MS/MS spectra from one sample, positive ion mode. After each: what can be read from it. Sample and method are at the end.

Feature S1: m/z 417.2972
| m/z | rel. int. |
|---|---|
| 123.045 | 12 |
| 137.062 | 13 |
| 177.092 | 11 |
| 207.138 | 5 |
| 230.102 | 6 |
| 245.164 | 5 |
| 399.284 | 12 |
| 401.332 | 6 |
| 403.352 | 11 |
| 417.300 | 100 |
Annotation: Ion formula probably C26H41O4+. A better scan would help confirm this. RT = 626 s

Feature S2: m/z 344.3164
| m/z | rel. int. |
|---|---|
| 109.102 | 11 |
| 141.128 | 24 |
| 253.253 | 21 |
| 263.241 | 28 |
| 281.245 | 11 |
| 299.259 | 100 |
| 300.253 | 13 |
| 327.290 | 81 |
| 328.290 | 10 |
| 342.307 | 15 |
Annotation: Neutral losses: NH3 to 327.290, C2H7N to 299.259, C3H9NO2 to 253.253. The ion is C20H42NO3+. A better scan would help confirm this. RT = 637 s.
Chance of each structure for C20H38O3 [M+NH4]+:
- ethyl 3-oxooctadecanoate, CCCCCCCCCCCCCCCC(=O)CC(=O)OCC, p=0.09
- ethyl 10-oxooctadecanoate, CCCCCCCCC(=O)CCCCCCCCC(=O)OCC, p=0.04
- something else, p=0.87

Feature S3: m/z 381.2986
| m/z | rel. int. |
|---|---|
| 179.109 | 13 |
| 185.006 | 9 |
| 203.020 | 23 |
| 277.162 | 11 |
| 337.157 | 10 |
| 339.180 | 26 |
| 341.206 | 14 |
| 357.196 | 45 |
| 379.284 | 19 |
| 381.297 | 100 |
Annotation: Ion formula probably C21H42NaO4+. A better scan would help confirm this. Some main peaks are unassigned, so the spectrum may be mixed. RT = 628 s

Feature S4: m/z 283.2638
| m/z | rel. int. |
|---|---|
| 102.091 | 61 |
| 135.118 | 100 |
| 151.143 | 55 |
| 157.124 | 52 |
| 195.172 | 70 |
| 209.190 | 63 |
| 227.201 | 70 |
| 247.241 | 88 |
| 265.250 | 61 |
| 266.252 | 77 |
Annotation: Neutral losses: C4H8 to 227.201. Peaks explained: 247.241 C18H31+, 227.201 C14H27O2+, 209.190 C14H25O+, 135.118 C10H15+. The ion is C18H35O2+. Some main peaks are unassigned, so the spectrum may be mixed. RT = 630 s

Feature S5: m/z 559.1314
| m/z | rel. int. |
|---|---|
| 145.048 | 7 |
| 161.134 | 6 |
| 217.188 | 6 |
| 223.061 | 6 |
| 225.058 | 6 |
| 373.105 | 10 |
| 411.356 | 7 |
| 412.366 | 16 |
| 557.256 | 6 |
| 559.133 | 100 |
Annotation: By mass alone: 161.134 C12H17+. RT = 627 s

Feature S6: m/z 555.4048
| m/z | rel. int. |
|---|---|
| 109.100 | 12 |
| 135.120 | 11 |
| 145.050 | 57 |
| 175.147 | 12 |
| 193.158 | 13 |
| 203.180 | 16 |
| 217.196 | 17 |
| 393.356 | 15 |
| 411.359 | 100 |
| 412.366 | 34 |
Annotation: Likely siloxane background ion. A better scan would help confirm this. RT = 624 s

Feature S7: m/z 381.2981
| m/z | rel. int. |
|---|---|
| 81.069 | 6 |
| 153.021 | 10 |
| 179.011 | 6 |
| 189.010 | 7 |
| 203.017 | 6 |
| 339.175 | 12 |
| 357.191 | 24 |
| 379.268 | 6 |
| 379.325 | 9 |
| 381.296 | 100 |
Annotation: Ion formula probably C21H42NaO4+. A better scan would help confirm this. RT = 631 s

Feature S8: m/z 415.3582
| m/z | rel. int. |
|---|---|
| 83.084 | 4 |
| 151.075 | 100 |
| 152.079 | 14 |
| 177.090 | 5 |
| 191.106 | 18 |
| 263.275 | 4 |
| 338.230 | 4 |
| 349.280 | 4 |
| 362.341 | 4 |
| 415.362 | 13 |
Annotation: Ion formula probably C28H47O2+. Likely class: Prenol lipids. RT = 640 s.
Chance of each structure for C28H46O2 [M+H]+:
- CC(C)=CCCC(C)CCCC(C)CCCC1(C)CCc2cc(O)c(C)c(C)c2O1, p=0.14
- CC(=CCCC(C)CCCC1(C)CCc2cc(O)c(C)c(C)c2O1)CCCC(C)C, p=0.11
- CC(=CCCC(C)CCCC1(C)CCc2c(C)c(O)cc(C)c2O1)CCCC(C)C, p=0.10
- CC(=CCCC1(C)CCc2cc(O)c(C)c(C)c2O1)CCCC(C)CCCC(C)C, p=0.09
- CC(C)=CCCC(C)CCCC(C)CCCC1(C)CCc2c(C)c(O)cc(C)c2O1, p=0.08
- something else, p=0.48

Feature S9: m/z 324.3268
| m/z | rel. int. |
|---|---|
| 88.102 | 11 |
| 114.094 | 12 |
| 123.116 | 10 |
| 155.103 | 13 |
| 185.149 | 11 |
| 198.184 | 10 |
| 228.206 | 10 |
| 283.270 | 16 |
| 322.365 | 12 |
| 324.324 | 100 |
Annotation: Ion formula probably C21H42NO+. A better scan would help confirm this. RT = 629 s

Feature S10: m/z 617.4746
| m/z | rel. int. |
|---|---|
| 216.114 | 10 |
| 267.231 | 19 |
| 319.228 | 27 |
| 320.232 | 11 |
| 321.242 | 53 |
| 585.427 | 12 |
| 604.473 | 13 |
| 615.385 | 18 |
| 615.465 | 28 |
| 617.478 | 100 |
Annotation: Ion formula probably C36H66NaO6+. A better scan would help confirm this. RT = 642 s

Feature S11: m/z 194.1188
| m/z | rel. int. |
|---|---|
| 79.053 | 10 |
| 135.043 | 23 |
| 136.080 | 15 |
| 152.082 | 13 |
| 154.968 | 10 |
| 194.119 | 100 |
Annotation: Ion formula probably C11H16NO2+. RT = 638 s

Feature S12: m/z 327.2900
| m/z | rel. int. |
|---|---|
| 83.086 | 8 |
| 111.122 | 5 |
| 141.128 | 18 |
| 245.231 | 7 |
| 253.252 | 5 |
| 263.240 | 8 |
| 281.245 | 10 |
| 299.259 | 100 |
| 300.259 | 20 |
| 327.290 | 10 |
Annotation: Neutral losses: C2H4 to 299.259. Ion formula probably C20H39O3+. A better scan would help confirm this. RT = 636 s

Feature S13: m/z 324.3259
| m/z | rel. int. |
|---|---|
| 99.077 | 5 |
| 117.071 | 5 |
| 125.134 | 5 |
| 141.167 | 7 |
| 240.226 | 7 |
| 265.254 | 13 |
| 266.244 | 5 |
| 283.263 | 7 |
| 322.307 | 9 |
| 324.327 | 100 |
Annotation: Neutral losses: C3H9N to 265.254. Ion formula probably C21H42NO+. A better scan would help confirm this. RT = 631 s

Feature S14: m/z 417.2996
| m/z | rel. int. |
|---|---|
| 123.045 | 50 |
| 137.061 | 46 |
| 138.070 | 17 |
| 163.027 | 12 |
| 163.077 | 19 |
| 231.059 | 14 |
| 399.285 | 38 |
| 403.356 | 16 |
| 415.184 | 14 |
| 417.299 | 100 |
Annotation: Ion formula probably C26H41O4+. RT = 627 s

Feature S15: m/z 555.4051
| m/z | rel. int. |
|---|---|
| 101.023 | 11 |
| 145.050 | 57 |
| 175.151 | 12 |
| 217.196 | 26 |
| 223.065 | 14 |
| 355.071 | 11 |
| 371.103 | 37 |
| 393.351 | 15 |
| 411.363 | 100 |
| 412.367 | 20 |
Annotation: Likely siloxane background ion. A better scan would help confirm this. RT = 625 s

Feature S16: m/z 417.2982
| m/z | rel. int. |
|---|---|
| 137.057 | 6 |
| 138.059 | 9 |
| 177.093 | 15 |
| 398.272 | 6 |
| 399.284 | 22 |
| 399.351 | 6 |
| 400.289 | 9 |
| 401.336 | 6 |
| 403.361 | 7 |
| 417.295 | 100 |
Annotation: Not annotated. RT = 624 s

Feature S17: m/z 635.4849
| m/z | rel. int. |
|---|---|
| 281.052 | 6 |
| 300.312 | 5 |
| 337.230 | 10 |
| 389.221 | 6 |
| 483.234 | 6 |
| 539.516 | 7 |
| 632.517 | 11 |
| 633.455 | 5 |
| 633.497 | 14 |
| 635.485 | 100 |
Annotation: Ion formula probably C36H68NaO7+. A better scan would help confirm this. RT = 631 s

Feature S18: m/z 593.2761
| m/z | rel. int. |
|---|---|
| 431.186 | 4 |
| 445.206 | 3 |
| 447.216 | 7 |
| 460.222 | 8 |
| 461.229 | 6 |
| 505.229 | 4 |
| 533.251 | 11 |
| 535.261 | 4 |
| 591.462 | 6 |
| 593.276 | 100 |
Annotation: Neutral losses: C6H10O4 to 447.216. Main product ions: 535.261 C34H35N2O4+, 460.222 C27H30N3O4+, 445.206 C29H25N4O+. Ion formula probably C35H37N4O5+. RT = 623 s

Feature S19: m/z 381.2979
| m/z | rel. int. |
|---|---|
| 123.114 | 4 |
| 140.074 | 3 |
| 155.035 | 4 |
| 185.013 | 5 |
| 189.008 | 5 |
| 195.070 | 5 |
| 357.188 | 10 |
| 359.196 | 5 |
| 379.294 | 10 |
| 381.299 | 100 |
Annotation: Ion formula probably C21H42NaO4+. A better scan would help confirm this. RT = 632 s

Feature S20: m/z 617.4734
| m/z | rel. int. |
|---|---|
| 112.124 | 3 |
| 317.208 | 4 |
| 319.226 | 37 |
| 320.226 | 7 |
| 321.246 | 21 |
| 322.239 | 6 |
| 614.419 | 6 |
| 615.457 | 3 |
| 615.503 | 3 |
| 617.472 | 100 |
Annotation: Ion formula probably C36H66NaO6+. A better scan would help confirm this. RT = 640 s

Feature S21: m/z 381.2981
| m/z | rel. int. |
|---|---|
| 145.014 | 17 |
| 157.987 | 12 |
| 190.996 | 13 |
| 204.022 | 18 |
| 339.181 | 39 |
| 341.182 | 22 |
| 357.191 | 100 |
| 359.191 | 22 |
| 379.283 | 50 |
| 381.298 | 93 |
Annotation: Ion formula probably C21H42NaO4+. A better scan would help confirm this. Some main peaks are unassigned, so the spectrum may be mixed. RT = 629 s

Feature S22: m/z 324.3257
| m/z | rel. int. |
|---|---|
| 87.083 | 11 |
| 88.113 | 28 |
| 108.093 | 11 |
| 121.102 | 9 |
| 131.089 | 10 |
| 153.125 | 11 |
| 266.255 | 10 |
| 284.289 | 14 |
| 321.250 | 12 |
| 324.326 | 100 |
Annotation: Ion formula probably C21H42NO+. RT = 630 s

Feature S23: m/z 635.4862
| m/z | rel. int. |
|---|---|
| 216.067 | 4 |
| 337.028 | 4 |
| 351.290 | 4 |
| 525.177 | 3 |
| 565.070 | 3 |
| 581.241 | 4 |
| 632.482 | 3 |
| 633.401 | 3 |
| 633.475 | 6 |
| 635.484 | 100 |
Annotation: Ion formula probably C36H68NaO7+. A better scan would help confirm this. RT = 625 s

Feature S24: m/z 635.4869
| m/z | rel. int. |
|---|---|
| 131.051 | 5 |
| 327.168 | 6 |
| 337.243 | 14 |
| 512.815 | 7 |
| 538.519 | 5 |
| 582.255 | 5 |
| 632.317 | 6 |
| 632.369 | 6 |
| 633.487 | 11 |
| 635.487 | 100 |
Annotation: Not annotated. RT = 628 s

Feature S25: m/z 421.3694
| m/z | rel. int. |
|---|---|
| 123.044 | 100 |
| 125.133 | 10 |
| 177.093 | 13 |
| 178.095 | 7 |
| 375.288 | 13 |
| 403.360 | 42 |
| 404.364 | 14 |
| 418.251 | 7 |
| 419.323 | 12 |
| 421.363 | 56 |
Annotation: Neutral losses: H2O to 403.360. By mass alone: 125.133 C9H17+. RT = 630 s

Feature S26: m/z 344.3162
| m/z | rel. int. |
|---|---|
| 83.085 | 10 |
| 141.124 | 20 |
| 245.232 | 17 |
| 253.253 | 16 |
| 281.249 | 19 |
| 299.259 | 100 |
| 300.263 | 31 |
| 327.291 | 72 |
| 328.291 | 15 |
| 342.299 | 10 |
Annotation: Neutral losses: NH3 to 327.291, C2H7N to 299.259, C3H9NO2 to 253.253. The ion is C20H42NO3+. A better scan would help confirm this. RT = 634 s

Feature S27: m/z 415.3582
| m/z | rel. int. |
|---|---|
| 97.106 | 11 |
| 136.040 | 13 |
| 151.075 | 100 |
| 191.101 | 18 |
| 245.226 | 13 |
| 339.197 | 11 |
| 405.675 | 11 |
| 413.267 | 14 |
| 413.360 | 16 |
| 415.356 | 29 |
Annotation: Ion formula probably C28H47O2+. RT = 643 s

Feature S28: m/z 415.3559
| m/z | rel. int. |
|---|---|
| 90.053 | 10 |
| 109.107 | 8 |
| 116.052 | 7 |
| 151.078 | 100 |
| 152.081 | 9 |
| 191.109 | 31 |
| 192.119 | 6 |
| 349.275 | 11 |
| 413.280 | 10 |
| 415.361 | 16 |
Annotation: Ion formula probably C28H47O2+. A better scan would help confirm this. Some main peaks are unassigned, so the spectrum may be mixed. RT = 642 s

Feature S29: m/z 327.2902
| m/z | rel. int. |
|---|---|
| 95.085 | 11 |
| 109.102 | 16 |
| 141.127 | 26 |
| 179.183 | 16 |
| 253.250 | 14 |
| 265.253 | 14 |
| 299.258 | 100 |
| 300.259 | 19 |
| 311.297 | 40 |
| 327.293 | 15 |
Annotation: Neutral losses: C2H4 to 299.258. Ion formula probably C20H39O3+. RT = 633 s

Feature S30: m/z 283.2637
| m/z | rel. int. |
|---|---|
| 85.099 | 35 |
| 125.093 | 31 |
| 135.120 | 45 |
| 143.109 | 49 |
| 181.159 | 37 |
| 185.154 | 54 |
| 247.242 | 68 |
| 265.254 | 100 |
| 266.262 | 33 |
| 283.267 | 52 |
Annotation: Neutral losses: H2O to 265.254, 2 H2O to 247.242. Ranked ion formulas (unconfirmed): C18H35O2+, score 0.89. The first would be C18H34O2 as [M+H]+. If C18H35O2+: main product ions: 265.254 C18H33O+, 247.242 C18H31+. RT = 627 s

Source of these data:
Source: Mus musculus
MS platform: maXis
Preparation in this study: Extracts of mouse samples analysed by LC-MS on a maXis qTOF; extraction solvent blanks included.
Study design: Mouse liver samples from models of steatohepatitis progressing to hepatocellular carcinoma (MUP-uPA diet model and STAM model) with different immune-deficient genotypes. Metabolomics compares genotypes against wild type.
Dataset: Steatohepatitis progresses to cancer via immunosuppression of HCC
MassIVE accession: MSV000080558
